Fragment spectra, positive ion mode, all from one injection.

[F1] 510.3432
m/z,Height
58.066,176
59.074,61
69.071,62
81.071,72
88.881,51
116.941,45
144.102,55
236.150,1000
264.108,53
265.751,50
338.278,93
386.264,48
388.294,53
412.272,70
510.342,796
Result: By mass alone: 144.102 C7H14NO2+, 81.071 C6H9+, 69.071 C5H9+. No confident formula. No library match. Energy setting: 27.5.

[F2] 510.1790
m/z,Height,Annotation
91.055,183,C7H7+
93.034,136,C6H5O+
106.042,134,C7H6O+•
119.050,411,C8H7O+
121.065,211,C8H9O+
149.060,520,C9H9O2+
151.076,249,C9H11O2+
161.060,297,C10H9O2+
167.071,480,C9H11O3+
175.076,152,C11H11O2+
177.055,288,C10H9O3+
179.070,157,C10H11O3+
181.086,155,C10H13O3+
187.075,143,C12H11O2+
191.070,149,C11H11O3+
205.086,326,C12H13O3+
209.081,1000,C11H13O4+
235.096,244,C13H15O4+
Result: Tentative composition C24H32NO9S+. Energy setting: 27.5.

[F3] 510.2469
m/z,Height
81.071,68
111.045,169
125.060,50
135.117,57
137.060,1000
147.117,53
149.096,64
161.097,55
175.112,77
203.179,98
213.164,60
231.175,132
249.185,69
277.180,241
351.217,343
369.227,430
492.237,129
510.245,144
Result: Precursor loses H2O to 492.237. Formula candidates: C27H37NNaO7+ (97% of fragment height). The first would be C27H37NO7 as [M+Na]+. Assuming C27H37NNaO7+: peaks explained: 492.237 C27H35NNaO6+, 369.227 C20H33O6+, 351.217 C20H31O5+, 277.180 C17H25O3+, 249.185 C16H25O2+, 231.175 C16H23O+, 213.164 C16H21+, 203.179 C15H23+, 175.112 C12H15O+, 161.097 C11H13O+, 149.096 C10H13O+, 147.117 C11H15+, 137.060 C8H9O2+, 135.117 C10H15+, 125.060 C7H9O2+, 111.045 C6H7O2+, 81.071 C6H9+. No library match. Energy setting: 27.5.

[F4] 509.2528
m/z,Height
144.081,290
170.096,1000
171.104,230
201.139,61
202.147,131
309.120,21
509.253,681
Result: By mass alone: 170.096 C12H12N+, 144.081 C10H10N+. No confident formula. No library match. Energy setting: 27.5.

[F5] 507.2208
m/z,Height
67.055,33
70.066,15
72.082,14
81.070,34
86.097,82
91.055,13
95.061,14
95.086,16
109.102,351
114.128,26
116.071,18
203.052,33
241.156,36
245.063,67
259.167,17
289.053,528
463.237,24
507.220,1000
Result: By mass alone: 109.102 C8H13+, 81.070 C6H9+. No confident formula. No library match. Energy setting: 27.5.

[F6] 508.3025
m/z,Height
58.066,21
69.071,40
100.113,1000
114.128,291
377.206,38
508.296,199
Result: By mass alone: 114.128 C7H16N+, 100.113 C6H14N+. Formula candidates: C24H47NO8P+ (81% of fragment height). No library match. Energy setting: 27.5.

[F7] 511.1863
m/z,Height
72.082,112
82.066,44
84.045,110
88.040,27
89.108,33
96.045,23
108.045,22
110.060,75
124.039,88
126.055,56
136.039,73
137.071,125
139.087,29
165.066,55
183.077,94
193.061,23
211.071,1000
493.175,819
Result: Formula candidates: C30H27N2O6+ (92% of fragment height). Assuming C30H27N2O6+: peaks explained: 493.175 C30H25N2O5+, 211.071 C9H11N2O4+, 183.077 C8H11N2O3+, 165.066 C8H9N2O2+, 137.071 C7H9N2O+, 136.039 C7H6NO2+, 126.055 C6H8NO2+, 124.039 C6H6NO2+, 110.060 C6H8NO+, 84.045 C4H6NO+, 82.066 C5H8N+, 72.082 C4H10N+. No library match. Energy setting: 27.5.

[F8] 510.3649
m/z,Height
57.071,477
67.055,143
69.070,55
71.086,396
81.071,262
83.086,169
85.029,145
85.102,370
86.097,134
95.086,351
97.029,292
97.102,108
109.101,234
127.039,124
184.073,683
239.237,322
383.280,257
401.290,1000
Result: By mass alone: 127.039 C6H7O3+, 109.101 C8H13+, 97.102 C7H13+, 97.029 C5H5O2+, 95.086 C7H11+, 86.097 C5H12N+, 85.102 C6H13+, 85.029 C4H5O2+, 81.071 C6H9+, 69.070 C5H9+. No confident formula. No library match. Energy setting: 27.5.

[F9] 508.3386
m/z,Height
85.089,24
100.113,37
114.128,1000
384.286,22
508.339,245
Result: By mass alone: 114.128 C7H16N+. Formula candidates: C27H46N3O6+ (86% of fragment height). The first would be C27H45N3O6 as [M+H]+. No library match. Energy setting: 27.5.

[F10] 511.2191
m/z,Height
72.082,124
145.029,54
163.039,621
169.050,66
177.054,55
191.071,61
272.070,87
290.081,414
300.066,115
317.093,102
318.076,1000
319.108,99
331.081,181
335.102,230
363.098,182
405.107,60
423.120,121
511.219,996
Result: Formula candidates: C26H31N4O7+ (82% of fragment height). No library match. Energy setting: 27.5.

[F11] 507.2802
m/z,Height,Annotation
67.055,167,C5H7+
69.071,159,C5H9+
71.050,730,C4H7O+
81.071,411,C6H9+
83.086,175,C6H11+
85.029,210,C4H5O2+
85.065,276,C5H9O+
93.071,199,C7H9+
95.086,424,C7H11+
97.065,270,C6H9O+
107.086,204,C8H11+
109.102,433,C8H13+
123.117,338,C9H15+
137.133,167,C10H17+
149.133,287,C11H17+
223.206,325,C15H27O+
241.216,1000,C15H29O2+
259.227,425,C15H31O3+
Result: Tentative composition C24H43O11+. Energy setting: 27.5.

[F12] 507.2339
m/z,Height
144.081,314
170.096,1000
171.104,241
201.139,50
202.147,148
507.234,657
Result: Formula candidates: C25H35N2O9+ (97% of fragment height). Assuming C25H35N2O9+: peaks explained: 201.139 C13H17N2+, 170.096 C12H12N+, 144.081 C10H10N+. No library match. Energy setting: 27.5.

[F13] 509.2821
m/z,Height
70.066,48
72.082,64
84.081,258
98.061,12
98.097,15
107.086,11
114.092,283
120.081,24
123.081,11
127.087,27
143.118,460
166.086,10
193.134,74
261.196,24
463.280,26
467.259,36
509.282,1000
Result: By mass alone: 143.118 C7H15N2O+, 127.087 C6H11N2O+, 120.081 C8H10N+, 114.092 C6H12NO+, 84.081 C5H10N+, 70.066 C4H8N+. Commonly read as 84.081 (lysine or pipecolate immonium), though other structures fit. Formula candidates: C21H41N4O10+ (90% of fragment height). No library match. Energy setting: 27.5.

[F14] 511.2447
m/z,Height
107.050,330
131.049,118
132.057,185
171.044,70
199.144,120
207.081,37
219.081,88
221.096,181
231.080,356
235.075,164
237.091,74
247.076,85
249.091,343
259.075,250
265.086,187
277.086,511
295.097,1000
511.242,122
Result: By mass alone: 107.050 C7H7O+. Formula candidates: C28H35N2O7+ (98% of fragment height). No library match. Energy setting: 27.5.

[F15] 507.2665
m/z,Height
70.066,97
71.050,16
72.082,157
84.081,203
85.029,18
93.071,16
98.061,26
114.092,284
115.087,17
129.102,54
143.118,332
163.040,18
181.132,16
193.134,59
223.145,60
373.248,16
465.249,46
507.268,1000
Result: By mass alone: 143.118 C7H15N2O+, 129.102 C6H13N2O+, 114.092 C6H12NO+, 84.081 C5H10N+. Commonly read as 84.081 (lysine or pipecolate immonium), though other structures fit. No confident formula. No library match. Energy setting: 27.5.

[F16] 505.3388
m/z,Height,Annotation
69.071,21,
85.089,22,
114.128,1000,C7H16N+
505.339,222,precursor
Result: Tentative composition C27H45N4O5+. Energy setting: 27.5.

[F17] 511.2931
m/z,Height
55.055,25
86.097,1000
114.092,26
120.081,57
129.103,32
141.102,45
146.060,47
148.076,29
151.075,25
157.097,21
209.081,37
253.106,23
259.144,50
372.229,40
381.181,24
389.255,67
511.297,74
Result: By mass alone: 120.081 C8H10N+, 86.097 C5H12N+. Commonly read as 86.097 (leucine or isoleucine immonium), though other structures fit. No confident formula. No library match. Energy setting: 27.5.

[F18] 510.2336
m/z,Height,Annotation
85.029,88,C4H5O2+
131.049,190,C9H7O+
131.086,79,C10H11+
137.060,265,C8H9O2+
151.075,165,C9H11O2+
159.081,418,C11H11O+
177.091,122,C11H13O2+
223.075,40,C15H11O2+
223.112,30,
225.091,35,
237.091,65,C16H13O2+
251.107,40,C17H15O2+
255.102,484,C16H15O3+
257.117,50,C16H17O3+
283.133,268,C18H19O3+
301.143,1000,C18H21O4+
313.144,35,
331.155,34,
Result: Tentatively COc1cc(C2Oc3c(OC)cc(CCCO)cc3C2COC2OC(CO)C(O)C2O)ccc1O or a related isomer (C25H32O10, [M+NH4]+). Class: 2-arylbenzofuran flavonoids. Energy setting: 27.5.

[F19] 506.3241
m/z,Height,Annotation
60.082,38,
86.097,224,C5H12N+
125.000,121,C2H6O4P+
184.074,1000,C5H15NO4P+
506.324,147,precursor
Result: Ion C25H49NO7P+, likely [M+H]+ of C25H48NO7P; structure open. Class: Glycerophospholipids. Energy setting: 27.5.

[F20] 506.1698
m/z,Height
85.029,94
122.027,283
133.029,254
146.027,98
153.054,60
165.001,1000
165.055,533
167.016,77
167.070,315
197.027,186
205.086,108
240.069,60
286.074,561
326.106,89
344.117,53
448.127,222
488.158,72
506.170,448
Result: Formula candidates: C21H32NO11S+ (96% of fragment height). Assuming C21H32NO11S+: peaks explained: 488.158 C21H30NO10S+, 448.127 C18H26NO10S+, 344.117 C15H22NO6S+, 326.106 C15H20NO5S+, 286.074 C12H16NO5S+, 240.069 C11H14NO3S+, 205.086 C12H13O3+, 197.027 C9H9O3S+, 167.070 C9H11O3+, 167.016 C8H7O2S+, 165.055 C9H9O3+, 165.001 C8H5O2S+, 153.054 C8H9O3+, 146.027 C5H8NO2S+, 133.029 C8H5O2+, 122.027 C3H8NO2S+, 85.029 C4H5O2+. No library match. Energy setting: 27.5.

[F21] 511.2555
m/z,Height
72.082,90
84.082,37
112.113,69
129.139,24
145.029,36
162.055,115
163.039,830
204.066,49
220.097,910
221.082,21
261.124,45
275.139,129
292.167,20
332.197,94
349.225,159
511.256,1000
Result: By mass alone: 112.113 C7H14N+. Formula candidates: C27H35N4O6+ (87% of fragment height). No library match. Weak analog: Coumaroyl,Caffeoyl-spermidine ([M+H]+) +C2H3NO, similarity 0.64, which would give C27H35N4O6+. Energy setting: 27.5.

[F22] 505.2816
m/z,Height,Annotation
105.070,88,C8H9+
122.096,66,C8H12N+
144.080,32,
181.089,156,C13H11N+•
182.096,166,C13H12N+
183.105,61,
195.105,183,C14H13N+•
196.112,59,C14H14N+
198.128,50,C14H16N+
210.128,635,C15H16N+
212.107,243,C14H14NO+
220.112,51,C16H14N+
223.099,85,C13H11N4+
226.123,140,C15H16NO+
238.123,1000,C16H16NO+
255.150,174,C16H19N2O+
488.254,333,C29H34N3O4+ (NH3 lost)
505.281,542,precursor
Result: Tentative composition C29H37N4O4+. Energy setting: 27.5.

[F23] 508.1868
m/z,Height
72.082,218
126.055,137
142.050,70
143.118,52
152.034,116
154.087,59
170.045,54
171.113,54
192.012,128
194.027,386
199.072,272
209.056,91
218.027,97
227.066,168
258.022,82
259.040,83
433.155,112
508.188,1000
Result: Precursor loses C2H5NO2 to 433.155. By mass alone: 171.113 C8H15N2O2+, 170.045 C7H8NO4+, 154.087 C8H12NO2+, 143.118 C7H15N2O+, 142.050 C6H8NO3+, 126.055 C6H8NO2+. No confident formula. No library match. Energy setting: 27.5.

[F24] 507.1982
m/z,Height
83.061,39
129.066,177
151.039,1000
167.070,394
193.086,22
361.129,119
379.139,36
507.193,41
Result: By mass alone: 129.066 C5H9N2O2+. Formula candidates: C24H31N2O10+ (100% of fragment height); C25H35N2O5S2+ (100% of fragment height). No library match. Energy setting: 27.5.

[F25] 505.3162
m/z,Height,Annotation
117.034,38,
145.028,433,C9H5O2+
177.055,1000,C10H9O3+
505.315,208,precursor
Result: Tentative composition C29H45O7+. Energy setting: 27.5.
Candidates, with the chance of each: COc1cc(C=CC(=O)OCCCCCCCCCCCCCCC2C(=O)OC(C)C2O)ccc1O as [M+H]+ (in silico): 0.06 | COc1cc(C=CC(=O)OCCCCCCCCCCCCCCCC(=O)OC(CO)CO)ccc1O as [M+H-H2O]+: 0.06 | something else: 0.88

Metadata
Species named by the depositors: Selaginella moellendorffii
Instrument: Q Exactive
Study: Reference metabolome of Selaginella moellendorffii, several tissues, redundant spectra removed
